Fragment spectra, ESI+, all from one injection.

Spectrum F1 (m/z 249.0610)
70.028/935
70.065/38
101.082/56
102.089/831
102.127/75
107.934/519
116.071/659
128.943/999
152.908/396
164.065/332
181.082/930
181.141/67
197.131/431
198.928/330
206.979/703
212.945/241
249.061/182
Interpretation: Fragments with one fitting formula: 70.028 C3H4NO+. RT = 448 s

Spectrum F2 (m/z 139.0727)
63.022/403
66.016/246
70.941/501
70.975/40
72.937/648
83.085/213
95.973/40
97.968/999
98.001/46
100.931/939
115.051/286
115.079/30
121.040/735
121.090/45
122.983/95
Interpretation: Fragments with one fitting formula: 83.085 C6H11+, 63.022 C5H3+. RT = 450 s

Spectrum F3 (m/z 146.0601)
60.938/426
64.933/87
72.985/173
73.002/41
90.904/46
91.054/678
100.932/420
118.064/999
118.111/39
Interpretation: Ion formula C9H8NO+; adduct and structure open. RT = 447 s

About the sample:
Sample origin: Homo sapiens
Acquired on: 6540 Q-TOF LC/MS
Material: MAIT cells (CD161+ TCR Va7.2+), intracellular extract
Treatment: IL-12/IL-18 plus anti-CD3/CD28
Time: 16 h
Project: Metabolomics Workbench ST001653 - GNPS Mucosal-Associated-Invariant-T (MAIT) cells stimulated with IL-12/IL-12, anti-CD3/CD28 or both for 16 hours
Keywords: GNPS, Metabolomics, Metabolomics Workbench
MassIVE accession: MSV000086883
